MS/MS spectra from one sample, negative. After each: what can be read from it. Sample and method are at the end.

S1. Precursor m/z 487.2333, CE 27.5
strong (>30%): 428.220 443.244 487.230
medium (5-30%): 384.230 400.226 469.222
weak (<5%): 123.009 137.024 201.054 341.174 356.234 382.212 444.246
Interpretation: Ion formula probably C27H35O8-. (p = 0.84).
Peaks:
m/z 487.230 precursor
m/z 469.222 C27H33O7-
m/z 443.244 C26H35O6-
m/z 428.220 C25H32O6-•
m/z 400.226 C24H32O5-•

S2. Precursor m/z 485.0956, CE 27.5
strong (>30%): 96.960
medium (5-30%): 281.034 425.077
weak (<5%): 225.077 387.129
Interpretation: Candidate ion formulas, none certain: C22H21N4O5S2-, score 0.24; C17H25O14S-, score 0.12.

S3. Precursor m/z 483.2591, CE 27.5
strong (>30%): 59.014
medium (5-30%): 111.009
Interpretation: Ion formula probably C25H39O9-. (p = 0.58).
Peaks:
m/z 111.009 C5H3O3-
m/z 59.014 C2H3O2-

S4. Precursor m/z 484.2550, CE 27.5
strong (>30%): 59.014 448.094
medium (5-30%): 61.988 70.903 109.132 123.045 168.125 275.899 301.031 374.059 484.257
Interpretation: Ion formula probably C24H38NO9-. (p = 0.50).
Peaks:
m/z 484.257 precursor
m/z 123.045 C7H7O2-
m/z 59.014 C2H3O2-

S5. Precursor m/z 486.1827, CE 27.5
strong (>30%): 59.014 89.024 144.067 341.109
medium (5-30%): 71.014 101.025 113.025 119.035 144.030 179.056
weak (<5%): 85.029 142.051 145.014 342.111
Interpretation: Ion formula probably C18H32NO14-. (p = 0.51).
Peaks:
m/z 341.109 C12H21O11-
m/z 179.056 C6H11O6-
m/z 145.014 C5H5O5-
m/z 144.067 C6H10NO3-
m/z 144.030 C5H6NO4-
m/z 119.035 C4H7O4-
m/z 113.025 C5H5O3-
m/z 101.025 C4H5O3-
m/z 89.024 C3H5O3-
m/z 71.014 C3H3O2-
m/z 59.014 C2H3O2-

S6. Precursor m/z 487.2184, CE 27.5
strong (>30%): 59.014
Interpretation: Ion formula probably C23H35O11-. (p = 0.89).
Peaks:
m/z 59.014 C2H3O2-

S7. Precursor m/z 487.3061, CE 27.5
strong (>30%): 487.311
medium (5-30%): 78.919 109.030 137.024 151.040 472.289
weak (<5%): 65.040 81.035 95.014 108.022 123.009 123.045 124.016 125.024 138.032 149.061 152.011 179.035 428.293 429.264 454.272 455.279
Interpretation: By mass alone: 125.024 C6H5O3-, 123.045 C7H7O2-, 109.030 C6H5O2-, 95.014 C5H3O2-, 81.035 C5H5O-, 65.040 C5H5-.

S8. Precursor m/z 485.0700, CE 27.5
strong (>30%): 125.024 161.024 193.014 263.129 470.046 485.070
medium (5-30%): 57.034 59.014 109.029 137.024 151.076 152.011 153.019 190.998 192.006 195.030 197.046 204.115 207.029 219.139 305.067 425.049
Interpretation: Candidate ion formulas, none certain: C16H22O15P-, score 0.74. Top candidate: [M-H]- of C16H23O15P. Under C16H22O15P-: assigned ions: 425.049 C14H18O13P-, 305.067 C15H13O7-, 207.029 C10H7O5-, 197.046 C9H9O5-, 195.030 C9H7O5-, 193.014 C9H5O5-, 161.024 C9H5O3-, 153.019 C7H5O4-, 151.076 C9H11O2-, 137.024 C7H5O3-, 125.024 C6H5O3-, 109.029 C6H5O2-, 59.014 C2H3O2-, 57.034 C3H5O-.

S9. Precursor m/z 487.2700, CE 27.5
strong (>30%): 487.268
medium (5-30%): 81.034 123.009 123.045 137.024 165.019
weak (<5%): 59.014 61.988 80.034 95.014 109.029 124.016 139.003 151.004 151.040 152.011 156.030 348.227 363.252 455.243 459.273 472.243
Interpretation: Ion formula probably C28H39O7-. (p = 0.88).
Peaks:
m/z 487.268 precursor
m/z 455.243 C27H35O6-
m/z 165.019 C8H5O4-
m/z 151.040 C8H7O3-
m/z 137.024 C7H5O3-
m/z 123.045 C7H7O2-
m/z 109.029 C6H5O2-
m/z 95.014 C5H3O2-
m/z 81.034 C5H5O-
m/z 59.014 C2H3O2-

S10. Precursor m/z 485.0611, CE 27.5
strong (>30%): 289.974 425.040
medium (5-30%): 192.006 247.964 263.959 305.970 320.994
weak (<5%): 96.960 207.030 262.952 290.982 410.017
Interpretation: Reads as inorganic or metal-containing ion. (p = 0.80).

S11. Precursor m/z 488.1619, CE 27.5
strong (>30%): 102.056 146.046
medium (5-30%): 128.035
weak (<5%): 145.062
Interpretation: By mass alone: 146.046 C5H8NO4-, 128.035 C5H6NO3-, 102.056 C4H8NO2-.

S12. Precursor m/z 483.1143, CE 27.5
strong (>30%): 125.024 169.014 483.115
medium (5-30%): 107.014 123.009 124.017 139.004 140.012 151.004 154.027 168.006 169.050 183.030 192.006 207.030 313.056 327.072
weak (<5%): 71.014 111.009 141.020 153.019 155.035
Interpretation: [M-H]- of C21H24O13; a weak lead is COc1cc(OC2OC(COC(=O)c3cc(O)c(O)c(O)c3)C(O)C(O)C2O)cc(O)c1OC or something close to it. Likely class: Organooxygen compounds. (p = 0.52).
Peaks:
m/z 483.115 precursor
m/z 327.072 C14H15O9-
m/z 313.056 C13H13O9-
m/z 207.030 C10H7O5-
m/z 183.030 C8H7O5-
m/z 169.050 C8H9O4-
m/z 169.014 C7H5O5-
m/z 168.006 C7H4O5-•
m/z 155.035 C7H7O4-
m/z 154.027 C7H6O4-•
m/z 153.019 C7H5O4-
m/z 141.020 C6H5O4-
m/z 140.012 C6H4O4-•
m/z 125.024 C6H5O3-
m/z 124.017 C6H4O3-•
m/z 111.009 C5H3O3-
m/z 71.014 C3H3O2-
Ranked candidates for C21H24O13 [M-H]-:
COc1cc(OC2OC(COC(=O)c3cc(O)c(O)c(O)c3)C(O)C(O)C2O)cc(O)c1OC, p=7%
COc1cc(OC2OC(COC(=O)c3cc(O)c(O)c(O)c3)C(O)C(O)C2O)cc(OC)c1O, p=3%
not listed, p=90%

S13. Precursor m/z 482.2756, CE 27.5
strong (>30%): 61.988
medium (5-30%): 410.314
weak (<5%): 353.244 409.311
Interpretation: Ion formula probably C25H40NO8-. (p = 0.73).

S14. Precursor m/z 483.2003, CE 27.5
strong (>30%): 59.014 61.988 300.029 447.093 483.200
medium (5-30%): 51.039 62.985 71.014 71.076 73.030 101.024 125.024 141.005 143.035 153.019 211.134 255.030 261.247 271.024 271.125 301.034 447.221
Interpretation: By mass alone: 143.035 C6H7O4-, 125.024 C6H5O3-, 101.024 C4H5O3-, 73.030 C3H5O2-, 71.014 C3H3O2-, 59.014 C2H3O2-.

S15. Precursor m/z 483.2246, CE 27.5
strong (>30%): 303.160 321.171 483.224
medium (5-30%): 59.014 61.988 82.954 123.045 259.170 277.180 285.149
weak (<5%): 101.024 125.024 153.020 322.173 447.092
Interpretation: Ion formula probably C24H35O10-. (p = 0.58).
Peaks:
m/z 483.224 precursor
m/z 321.171 C18H25O5-
m/z 303.160 C18H23O4-
m/z 285.149 C18H21O3-
m/z 277.180 C17H25O3-
m/z 259.170 C17H23O2-
m/z 125.024 C6H5O3-
m/z 123.045 C7H7O2-
m/z 59.014 C2H3O2-

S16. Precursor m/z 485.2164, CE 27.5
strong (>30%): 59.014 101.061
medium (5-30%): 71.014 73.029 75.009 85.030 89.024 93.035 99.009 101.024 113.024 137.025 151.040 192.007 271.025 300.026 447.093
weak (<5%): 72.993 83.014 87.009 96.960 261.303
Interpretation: Candidate ion formulas, none certain: C20H38O11P-, score 0.56. Under C20H38O11P-: fragment formulas: 151.040 C8H7O3-, 137.025 C7H5O3-, 113.024 C5H5O3-, 101.061 C5H9O2-, 101.024 C4H5O3-, 99.009 C4H3O3-, 93.035 C6H5O-, 89.024 C3H5O3-, 85.030 C4H5O2-, 83.014 C4H3O2-, 75.009 C2H3O3-, 73.029 C3H5O2-, 72.993 C2HO3-, 71.014 C3H3O2-, 59.014 C2H3O2-.

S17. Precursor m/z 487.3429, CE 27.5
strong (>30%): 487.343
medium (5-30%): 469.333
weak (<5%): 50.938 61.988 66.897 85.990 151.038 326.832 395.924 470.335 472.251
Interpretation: Ion formula C30H47O5-; adduct and structure open.

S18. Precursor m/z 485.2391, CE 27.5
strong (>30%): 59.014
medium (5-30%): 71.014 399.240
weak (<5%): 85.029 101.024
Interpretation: Ion formula probably C24H37O10-. Likely class: Prenol lipids. (p = 0.57).
Peaks:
m/z 399.240 C21H35O7-
m/z 71.014 C3H3O2-
m/z 59.014 C2H3O2-

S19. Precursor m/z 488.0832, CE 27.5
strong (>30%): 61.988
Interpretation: Reads as inorganic or metal-containing ion. (p = 0.80).

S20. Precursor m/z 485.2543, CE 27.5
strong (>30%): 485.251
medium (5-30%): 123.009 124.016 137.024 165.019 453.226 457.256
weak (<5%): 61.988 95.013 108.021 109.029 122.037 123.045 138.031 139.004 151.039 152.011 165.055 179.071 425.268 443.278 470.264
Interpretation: By mass alone: 138.031 C5H4N3O2-, 123.045 C7H7O2-, 109.029 C6H5O2-, 95.013 C5H3O2-.

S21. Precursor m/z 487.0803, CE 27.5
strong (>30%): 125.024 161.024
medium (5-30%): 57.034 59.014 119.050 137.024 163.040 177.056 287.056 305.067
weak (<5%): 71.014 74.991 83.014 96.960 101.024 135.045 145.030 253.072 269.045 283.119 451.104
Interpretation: Ion C24H20ClO9-, likely [M+Cl]- of C24H20O9; structure open. (p = 0.77).
Peaks:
m/z 451.104 C24H19O9-
m/z 305.067 C15H13O7-
m/z 287.056 C15H11O6-
m/z 177.056 C10H9O3-
m/z 163.040 C9H7O3-
m/z 161.024 C9H5O3-
m/z 137.024 C7H5O3-
m/z 135.045 C8H7O2-
m/z 125.024 C6H5O3-
m/z 119.050 C8H7O-
m/z 59.014 C2H3O2-
m/z 57.034 C3H5O-
Ranked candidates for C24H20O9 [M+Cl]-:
Epigallocatechin 3-O-p-coumarate, O=C(C=Cc1ccc(O)cc1)OC1Cc2c(O)cc(O)cc2OC1c1cc(O)c(O)c(O)c1, p=38%
not listed, p=62%

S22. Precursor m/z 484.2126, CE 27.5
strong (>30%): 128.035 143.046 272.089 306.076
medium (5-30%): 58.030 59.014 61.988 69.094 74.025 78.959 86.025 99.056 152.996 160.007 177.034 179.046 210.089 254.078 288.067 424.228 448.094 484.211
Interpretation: Ion C22H34N3O7S-, likely [M-H]- of C22H35N3O7S; structure open. Likely class: Carboxylic acids and derivatives. (p = 0.75).
Peaks:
m/z 484.211 precursor
m/z 306.076 C10H16N3O6S-
m/z 288.067 C10H14N3O5S-
m/z 272.089 C10H14N3O6-
m/z 254.078 C10H12N3O5-
m/z 210.089 C9H12N3O3-
m/z 179.046 C8H7N2O3-
m/z 160.007 C5H6NO3S-
m/z 143.046 C5H7N2O3-
m/z 128.035 C5H6NO3-
m/z 99.056 C4H7N2O-
m/z 86.025 C3H4NO2-
m/z 74.025 C2H4NO2-
m/z 59.014 C2H3O2-
m/z 58.030 C2H4NO-

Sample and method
Organism listed for the study: Ardisia japonica
MS platform: Q Exactive
Study: Reference metabolome of Ardisia japonica, several tissues, redundant spectra removed
